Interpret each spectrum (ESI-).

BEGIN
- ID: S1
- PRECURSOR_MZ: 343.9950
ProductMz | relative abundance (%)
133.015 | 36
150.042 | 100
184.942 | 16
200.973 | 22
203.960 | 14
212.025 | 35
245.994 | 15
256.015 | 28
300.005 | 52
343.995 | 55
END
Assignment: Likely inorganic or metal-containing ion. This scan alone may not settle the call. Observed at 3.9 min. Collision energy 35.

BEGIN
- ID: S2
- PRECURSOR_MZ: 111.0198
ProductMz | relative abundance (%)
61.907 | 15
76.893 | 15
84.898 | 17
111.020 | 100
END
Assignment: Best ion formula, uncertain: C4H3N2O2-. Possibly formed in the source. Observed at 3.9 min. Collision energy 35.

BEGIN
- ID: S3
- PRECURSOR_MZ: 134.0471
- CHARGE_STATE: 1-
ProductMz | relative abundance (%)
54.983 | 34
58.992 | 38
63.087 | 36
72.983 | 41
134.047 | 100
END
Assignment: Best ion formula, uncertain: C5H4N5-. This scan alone may not settle the call. Some main peaks are unassigned, so the spectrum may be mixed. Observed at 3.9 min. Collision energy 35.

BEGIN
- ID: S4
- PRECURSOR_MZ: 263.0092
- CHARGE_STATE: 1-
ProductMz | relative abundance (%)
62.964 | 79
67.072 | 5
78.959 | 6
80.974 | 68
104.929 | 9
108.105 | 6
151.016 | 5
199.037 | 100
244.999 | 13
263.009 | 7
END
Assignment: Best ion formula, uncertain: C5H13O8P2-. Observed at 3.9 min. Collision energy 35.
Annotated peaks: 263.009 = precursor; 244.999 = C5H11O7P2- (loss of H2O); 151.016 = C4H8O4P-; 80.974 = H2O3P-; 78.959 = O3P-

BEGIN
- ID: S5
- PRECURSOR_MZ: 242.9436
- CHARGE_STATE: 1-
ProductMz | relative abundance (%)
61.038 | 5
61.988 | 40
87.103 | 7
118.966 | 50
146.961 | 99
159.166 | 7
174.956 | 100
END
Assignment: Likely inorganic or metal-containing ion. This scan alone may not settle the call. Observed at 3.9 min. Collision energy 35.

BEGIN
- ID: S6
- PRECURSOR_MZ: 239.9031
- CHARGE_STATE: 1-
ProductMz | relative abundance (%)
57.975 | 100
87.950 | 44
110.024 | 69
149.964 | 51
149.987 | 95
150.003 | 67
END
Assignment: Likely inorganic or metal-containing ion. This scan alone may not settle the call. Observed at 3.9 min. Collision energy 35.

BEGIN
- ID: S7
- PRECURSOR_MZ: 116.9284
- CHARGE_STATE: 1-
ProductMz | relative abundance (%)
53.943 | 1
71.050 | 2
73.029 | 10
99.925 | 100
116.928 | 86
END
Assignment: Likely inorganic or metal-containing ion. Observed at 3.9 min. Collision energy 35.

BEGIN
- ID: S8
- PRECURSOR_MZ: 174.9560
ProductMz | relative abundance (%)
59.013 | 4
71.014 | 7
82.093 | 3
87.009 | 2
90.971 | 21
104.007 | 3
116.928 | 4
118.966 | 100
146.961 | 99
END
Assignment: Reads as calcium adduct ion (CaC3H3O6-). Observed at 3.9 min. Collision energy 35.

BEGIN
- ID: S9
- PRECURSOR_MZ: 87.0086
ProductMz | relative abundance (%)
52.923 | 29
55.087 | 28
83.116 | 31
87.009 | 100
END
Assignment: Best ion formula, uncertain: C3H3O3-. Possibly formed in the source. Observed at 3.9 min. Collision energy 35.

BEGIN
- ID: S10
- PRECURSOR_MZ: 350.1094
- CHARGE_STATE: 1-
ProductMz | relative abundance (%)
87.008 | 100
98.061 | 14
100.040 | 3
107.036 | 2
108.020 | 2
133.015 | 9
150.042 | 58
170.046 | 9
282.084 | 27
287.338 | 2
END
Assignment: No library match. No formula scored well. Observed at 3.9 min. Collision energy 35.

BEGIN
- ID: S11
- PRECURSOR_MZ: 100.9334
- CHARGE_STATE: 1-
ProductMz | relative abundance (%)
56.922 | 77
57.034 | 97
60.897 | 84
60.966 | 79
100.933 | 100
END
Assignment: Likely inorganic or metal-containing ion. Observed at 3.9 min. Collision energy 35.

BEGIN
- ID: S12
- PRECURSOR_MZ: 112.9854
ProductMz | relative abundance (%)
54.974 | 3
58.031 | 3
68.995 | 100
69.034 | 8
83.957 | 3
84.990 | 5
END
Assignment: Likely Trifluoroacetic acid, O=C(O)C(F)(F)F (C2HF3O2, [M-H]-). Observed at 3.9 min. Collision energy 35.
Chance of each structure for C2HF3O2 [M-H]-: Trifluoroacetic acid, O=C(O)C(F)(F)F: 81%; other: 19%
Annotated peaks: 84.990 = CF3O- (loss of CO); 68.995 = CF3- (loss of CO2)

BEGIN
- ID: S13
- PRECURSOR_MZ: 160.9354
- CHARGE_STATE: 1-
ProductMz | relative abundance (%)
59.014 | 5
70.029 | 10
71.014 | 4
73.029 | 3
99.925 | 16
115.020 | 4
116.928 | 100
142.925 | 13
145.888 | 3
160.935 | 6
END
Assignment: Reads as iron adduct ion (FeCH3N3OS-). Observed at 3.9 min. Collision energy 35.

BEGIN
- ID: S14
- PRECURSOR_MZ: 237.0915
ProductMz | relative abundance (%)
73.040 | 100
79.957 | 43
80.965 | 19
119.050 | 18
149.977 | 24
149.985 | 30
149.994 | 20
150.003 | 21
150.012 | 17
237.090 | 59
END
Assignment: Best ion formula, uncertain: C8H17N2O4S-. Observed at 3.9 min. Collision energy 35.
Chance of each structure for C8H18N2O4S [M-H]-: Valiltramiprosate, CC(C)C(N)C(=O)NCCCS(=O)(=O)O: 28%; 4-(2-Hydroxyethyl)-1-piperazineethanesulfonic acid, O=S(=O)(O)CCN1CCN(CCO)CC1: 8%; CC(C)CNCC(=O)NCCS(=O)(=O)O (in silico): 3%; other: 61%
Annotated peaks: 237.090 = precursor; 149.985 = C3H4NO4S- (loss of C5H13N); 119.050 = C8H7O-; 80.965 = HO3S-; 73.040 = C2H5N2O-

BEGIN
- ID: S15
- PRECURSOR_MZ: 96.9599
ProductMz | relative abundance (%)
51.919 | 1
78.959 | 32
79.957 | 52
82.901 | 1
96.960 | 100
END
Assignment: Likely inorganic or metal-containing ion. Observed at 4.0 min. Collision energy 35.

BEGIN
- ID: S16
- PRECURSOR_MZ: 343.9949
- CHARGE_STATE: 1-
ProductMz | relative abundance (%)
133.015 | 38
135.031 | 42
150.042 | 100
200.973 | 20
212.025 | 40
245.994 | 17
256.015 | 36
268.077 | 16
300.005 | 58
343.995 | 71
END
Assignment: Likely inorganic or metal-containing ion. This scan alone may not settle the call. Observed at 4.0 min. Collision energy 35.

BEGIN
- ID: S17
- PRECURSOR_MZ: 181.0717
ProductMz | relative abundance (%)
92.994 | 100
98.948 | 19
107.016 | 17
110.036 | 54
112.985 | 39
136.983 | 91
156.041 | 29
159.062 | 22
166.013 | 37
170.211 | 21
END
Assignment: Best ion formula, uncertain: C6H13O6-. This scan alone may not settle the call. Some main peaks are unassigned, so the spectrum may be mixed. Observed at 4.0 min. Collision energy 35.

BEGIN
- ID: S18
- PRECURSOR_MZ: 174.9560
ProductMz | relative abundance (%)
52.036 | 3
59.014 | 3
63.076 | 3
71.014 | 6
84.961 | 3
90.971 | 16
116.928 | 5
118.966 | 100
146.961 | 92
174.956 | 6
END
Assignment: Reads as calcium adduct ion (CaC3H3O6-). Observed at 4.0 min. Collision energy 35.

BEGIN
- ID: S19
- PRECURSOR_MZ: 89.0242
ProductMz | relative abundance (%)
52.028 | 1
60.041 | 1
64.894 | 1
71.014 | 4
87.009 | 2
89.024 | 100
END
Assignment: Tentatively Lactic acid, CC(O)C(=O)O (C3H6O3, [M-H]-). Observed at 4.0 min. Collision energy 35.

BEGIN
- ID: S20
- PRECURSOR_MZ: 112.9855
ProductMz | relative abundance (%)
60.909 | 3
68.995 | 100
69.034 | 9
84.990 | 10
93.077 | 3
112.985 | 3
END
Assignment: Likely Trifluoroacetic acid, O=C(O)C(F)(F)F (C2HF3O2, [M-H]-). Observed at 4.0 min. Collision energy 35.
Chance of each structure for C2HF3O2 [M-H]-: Trifluoroacetic acid, O=C(O)C(F)(F)F: 81%; other: 19%
Annotated peaks: 112.985 = precursor; 84.990 = CF3O- (loss of CO); 68.995 = CF3- (loss of CO2)

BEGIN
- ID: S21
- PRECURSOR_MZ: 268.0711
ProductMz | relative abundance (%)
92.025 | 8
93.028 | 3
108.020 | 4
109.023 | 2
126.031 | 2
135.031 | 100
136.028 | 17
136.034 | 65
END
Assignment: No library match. No formula scored well. The spectrum may be mixed. Observed at 4.0 min. Collision energy 35.

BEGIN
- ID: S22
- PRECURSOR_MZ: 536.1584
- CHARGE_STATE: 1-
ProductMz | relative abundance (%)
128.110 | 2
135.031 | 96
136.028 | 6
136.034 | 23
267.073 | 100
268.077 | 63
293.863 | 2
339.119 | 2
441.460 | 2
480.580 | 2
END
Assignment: Composition C20H23N8O10-; not identified further. What was isolated is the M+1 isotope of that ion. Observed at 4.0 min. Collision energy 35.

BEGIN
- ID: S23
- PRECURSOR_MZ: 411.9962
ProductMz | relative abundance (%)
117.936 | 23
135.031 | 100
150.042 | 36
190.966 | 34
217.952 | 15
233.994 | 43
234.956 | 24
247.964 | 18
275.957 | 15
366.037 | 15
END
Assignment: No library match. No formula scored well. Observed at 4.0 min. Collision energy 35.

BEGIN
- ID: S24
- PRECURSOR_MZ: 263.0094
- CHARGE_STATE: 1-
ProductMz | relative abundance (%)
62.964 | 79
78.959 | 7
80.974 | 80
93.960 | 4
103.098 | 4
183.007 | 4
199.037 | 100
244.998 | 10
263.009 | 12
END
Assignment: Best ion formula, uncertain: C5H13O8P2-. Observed at 4.0 min. Collision energy 35.
Annotated peaks: 263.009 = precursor; 244.998 = C5H11O7P2- (loss of H2O); 80.974 = H2O3P-; 78.959 = O3P-

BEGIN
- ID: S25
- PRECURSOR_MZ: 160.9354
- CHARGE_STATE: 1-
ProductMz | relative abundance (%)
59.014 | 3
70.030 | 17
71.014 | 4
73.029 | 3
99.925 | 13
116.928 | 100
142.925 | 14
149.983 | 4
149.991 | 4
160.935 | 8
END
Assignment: Reads as iron adduct ion (FeCH3N3OS-). Observed at 4.0 min. Collision energy 35.

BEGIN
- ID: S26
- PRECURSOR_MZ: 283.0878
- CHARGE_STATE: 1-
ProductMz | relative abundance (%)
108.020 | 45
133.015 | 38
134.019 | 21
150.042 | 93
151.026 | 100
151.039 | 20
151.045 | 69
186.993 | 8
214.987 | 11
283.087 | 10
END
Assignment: Tentatively Guanosine, Nc1nc2c(ncn2C2OC(CO)C(O)C2O)c(=O)[nH]1 (C10H13N5O5, [M-H]-). Class: Purine nucleosides. What was isolated is the M+1 isotope of that ion. Observed at 4.0 min. Collision energy 35.

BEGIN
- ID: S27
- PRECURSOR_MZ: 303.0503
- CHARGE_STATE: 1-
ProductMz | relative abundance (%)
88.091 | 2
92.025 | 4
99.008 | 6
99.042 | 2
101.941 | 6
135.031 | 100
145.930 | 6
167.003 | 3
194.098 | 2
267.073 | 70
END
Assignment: Likely Inosine, O=c1nc[nH]c2c1ncn2C1OC(CO)C(O)C1O (C10H12N4O5, [M+Cl]-). Observed at 4.0 min. Collision energy 35.
Chance of each structure for C10H12N4O5 [M+Cl]-: Inosine, O=c1nc[nH]c2c1ncn2C1OC(CO)C(O)C1O: 78%; other: 22%
Annotated peaks: 267.073 = C10H11N4O5- (loss of HCl); 135.031 = C5H3N4O- (piece *n1cnc2c(=O)nc[nH]c21); 99.008 = C4H3O3-; 92.025 = C4H2N3-

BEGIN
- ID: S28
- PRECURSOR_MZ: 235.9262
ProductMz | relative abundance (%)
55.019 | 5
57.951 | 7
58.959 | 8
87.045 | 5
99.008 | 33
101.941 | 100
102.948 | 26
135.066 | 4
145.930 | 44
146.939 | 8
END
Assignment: Likely inorganic or metal-containing ion. Observed at 4.1 min. Collision energy 35.

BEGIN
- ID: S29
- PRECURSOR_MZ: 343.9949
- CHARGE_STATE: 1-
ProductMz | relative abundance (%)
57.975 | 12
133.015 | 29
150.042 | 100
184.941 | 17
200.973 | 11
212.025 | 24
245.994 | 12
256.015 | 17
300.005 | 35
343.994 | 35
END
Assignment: Likely inorganic or metal-containing ion. This scan alone may not settle the call. Observed at 4.1 min. Collision energy 35.

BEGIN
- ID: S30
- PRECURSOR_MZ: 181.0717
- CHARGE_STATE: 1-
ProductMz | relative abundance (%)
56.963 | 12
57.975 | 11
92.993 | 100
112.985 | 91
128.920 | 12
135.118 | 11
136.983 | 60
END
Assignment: Best ion formula, uncertain: C6H13O6-. Some main peaks are unassigned, so the spectrum may be mixed. Observed at 4.1 min. Collision energy 35.

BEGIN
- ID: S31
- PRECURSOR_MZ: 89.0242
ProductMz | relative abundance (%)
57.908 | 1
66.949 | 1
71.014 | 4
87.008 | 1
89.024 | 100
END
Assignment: Likely formula C3H6O3 ([M-H]-, ion C3H5O3-). Observed at 4.1 min. Collision energy 35.
Chance of each structure for C3H6O3 [M-H]-: Dihydroxyacetone, O=C(CO)CO: 36%; 1,1-dihydroxypropan-2-one, CC(=O)C(O)O: 3%; other: 61%
Annotated peaks: 89.024 = precursor; 71.014 = C3H3O2- (loss of H2O)

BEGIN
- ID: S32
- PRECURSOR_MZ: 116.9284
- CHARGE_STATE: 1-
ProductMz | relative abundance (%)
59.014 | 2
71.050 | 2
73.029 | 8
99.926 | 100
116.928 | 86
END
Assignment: Likely inorganic or metal-containing ion. Observed at 4.1 min. Collision energy 35.

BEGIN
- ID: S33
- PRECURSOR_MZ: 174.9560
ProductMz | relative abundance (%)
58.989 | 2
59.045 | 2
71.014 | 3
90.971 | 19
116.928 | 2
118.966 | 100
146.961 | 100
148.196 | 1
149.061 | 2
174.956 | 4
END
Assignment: Reads as calcium adduct ion (CaC3H3O6-). Observed at 4.1 min. Collision energy 35.

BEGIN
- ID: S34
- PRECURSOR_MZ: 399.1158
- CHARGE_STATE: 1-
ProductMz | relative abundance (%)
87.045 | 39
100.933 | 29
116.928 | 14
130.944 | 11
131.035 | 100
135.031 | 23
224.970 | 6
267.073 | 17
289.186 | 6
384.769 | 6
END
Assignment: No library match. Tentative formulas, best first: C15H19N4O9- 0.64. If right, neutral C15H20N4O9, [M-H]-. If C15H19N4O9-: fragments: 267.073 C10H11N4O5-, 135.031 C5H3N4O-, 131.035 C5H7O4-, 87.045 C4H7O2-. Neutral losses: C5H8O4 to 267.073. Observed at 4.1 min. Collision energy 35.

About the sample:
Organism: Homo sapiens
MS platform: Thermo Fusion Tribrid Orbitrap
Clinical group: ulcerative colitis
Material: colon biopsy
Treatment: after FMT-AID
Sample: chromatography: Reversed phase; ACQUITY UPLC CSH C18 (100 x 1 mm, 1.7 um); factor: Post-FMT; sample source: Biopsy
Project: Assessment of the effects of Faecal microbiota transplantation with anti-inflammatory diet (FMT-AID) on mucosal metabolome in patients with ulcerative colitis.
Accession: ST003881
